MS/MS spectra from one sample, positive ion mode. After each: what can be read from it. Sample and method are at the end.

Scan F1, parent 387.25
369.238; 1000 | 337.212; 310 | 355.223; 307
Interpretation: No confident match or formula. Retention 60.5 min.

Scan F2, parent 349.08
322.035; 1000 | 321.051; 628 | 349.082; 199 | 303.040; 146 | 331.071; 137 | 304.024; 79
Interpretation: Not annotated. Retention 60.5 min.

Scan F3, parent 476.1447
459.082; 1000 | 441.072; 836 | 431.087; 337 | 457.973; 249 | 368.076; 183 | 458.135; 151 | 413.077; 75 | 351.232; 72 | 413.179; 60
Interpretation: Unknown. Retention 60.6 min.

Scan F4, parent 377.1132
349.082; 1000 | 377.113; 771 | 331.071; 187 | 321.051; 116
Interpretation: Unknown. Retention 60.8 min.

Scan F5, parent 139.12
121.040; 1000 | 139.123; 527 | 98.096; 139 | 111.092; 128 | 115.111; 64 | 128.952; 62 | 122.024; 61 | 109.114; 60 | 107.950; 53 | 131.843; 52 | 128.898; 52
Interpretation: No annotation. Retention 60.8 min.

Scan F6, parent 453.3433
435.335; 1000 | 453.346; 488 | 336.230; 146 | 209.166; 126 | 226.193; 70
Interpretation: No annotation. Retention 61.1 min.

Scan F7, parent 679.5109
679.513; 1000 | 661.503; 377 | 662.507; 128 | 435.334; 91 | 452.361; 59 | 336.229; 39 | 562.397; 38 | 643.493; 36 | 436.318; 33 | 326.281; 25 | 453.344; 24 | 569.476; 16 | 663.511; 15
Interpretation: No annotation. Retention 61.1 min.

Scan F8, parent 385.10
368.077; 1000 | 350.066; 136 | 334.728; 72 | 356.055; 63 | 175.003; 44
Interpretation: Unassigned. Retention 61.2 min.

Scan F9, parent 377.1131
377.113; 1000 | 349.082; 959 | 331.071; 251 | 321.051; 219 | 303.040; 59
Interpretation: No confident match or formula. Retention 61.5 min.

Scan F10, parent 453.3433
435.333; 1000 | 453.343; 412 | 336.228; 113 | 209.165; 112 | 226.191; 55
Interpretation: Not annotated. Retention 61.6 min.

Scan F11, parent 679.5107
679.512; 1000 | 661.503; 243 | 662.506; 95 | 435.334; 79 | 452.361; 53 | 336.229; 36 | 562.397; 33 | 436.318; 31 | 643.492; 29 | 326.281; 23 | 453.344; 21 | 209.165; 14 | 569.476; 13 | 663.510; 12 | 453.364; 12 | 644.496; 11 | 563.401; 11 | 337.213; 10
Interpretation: No confident match or formula. Retention 61.6 min.

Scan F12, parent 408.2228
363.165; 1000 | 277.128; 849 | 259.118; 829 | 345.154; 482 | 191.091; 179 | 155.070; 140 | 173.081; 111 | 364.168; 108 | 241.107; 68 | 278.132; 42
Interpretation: Not annotated. Retention 61.8 min.

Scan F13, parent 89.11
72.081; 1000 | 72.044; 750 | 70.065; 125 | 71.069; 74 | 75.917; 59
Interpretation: Unassigned. Retention 61.8 min.

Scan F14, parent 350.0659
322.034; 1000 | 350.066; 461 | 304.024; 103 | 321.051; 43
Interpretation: Not annotated. Retention 61.9 min.

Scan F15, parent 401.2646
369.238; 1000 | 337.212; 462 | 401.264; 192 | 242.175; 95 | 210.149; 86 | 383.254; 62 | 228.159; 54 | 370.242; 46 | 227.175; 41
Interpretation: No annotation. Retention 62.2 min.

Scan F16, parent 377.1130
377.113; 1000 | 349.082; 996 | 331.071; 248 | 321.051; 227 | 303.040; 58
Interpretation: No confident match or formula. Retention 62.3 min.

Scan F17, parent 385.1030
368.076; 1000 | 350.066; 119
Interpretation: Unknown. Retention 62.3 min.

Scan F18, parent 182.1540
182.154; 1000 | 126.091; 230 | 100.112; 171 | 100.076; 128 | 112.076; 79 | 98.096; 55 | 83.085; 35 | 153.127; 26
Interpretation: Small ions: 100.112 C6H14N+, 98.096 C6H12N+, 83.085 C6H11+. Retention 62.4 min.

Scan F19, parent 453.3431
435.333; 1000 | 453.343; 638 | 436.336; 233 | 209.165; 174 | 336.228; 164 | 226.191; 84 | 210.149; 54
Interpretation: No annotation. Retention 62.5 min.

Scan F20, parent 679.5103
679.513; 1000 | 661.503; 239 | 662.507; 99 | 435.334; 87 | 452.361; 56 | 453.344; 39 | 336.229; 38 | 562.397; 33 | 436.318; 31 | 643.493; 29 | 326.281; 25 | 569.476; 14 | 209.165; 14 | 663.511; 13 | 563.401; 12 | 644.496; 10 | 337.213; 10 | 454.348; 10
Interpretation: No annotation. Retention 62.7 min.

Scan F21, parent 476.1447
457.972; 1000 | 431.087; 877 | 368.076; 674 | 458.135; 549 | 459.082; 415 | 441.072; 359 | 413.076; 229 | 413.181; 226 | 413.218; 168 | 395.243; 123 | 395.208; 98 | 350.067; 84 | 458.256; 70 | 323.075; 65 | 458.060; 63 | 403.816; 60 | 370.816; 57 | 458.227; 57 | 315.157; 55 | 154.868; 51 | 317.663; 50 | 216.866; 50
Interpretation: No annotation. Retention 62.8 min.

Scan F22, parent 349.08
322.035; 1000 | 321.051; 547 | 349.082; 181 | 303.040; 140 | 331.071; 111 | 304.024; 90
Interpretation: No annotation. Retention 62.8 min.

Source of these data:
Source given for the study: environmental samples
Acquired on: LTQ Orbitrap Velos Pro
Study design: Stream water from hydraulic-fracturing-impacted and unimpacted streams was amended with the biocide DBNPA and incubated in microcosms. The study looks for DBNPA degradation products and brominated by-products over time in biotic and abiotic microcosms.
Sample: material: stream water; microcosm type: abiotic; treatment: DBNPA biocide; setting: Alex Branch stream; health: hydraulic fracturing impacted; time: day 14
Data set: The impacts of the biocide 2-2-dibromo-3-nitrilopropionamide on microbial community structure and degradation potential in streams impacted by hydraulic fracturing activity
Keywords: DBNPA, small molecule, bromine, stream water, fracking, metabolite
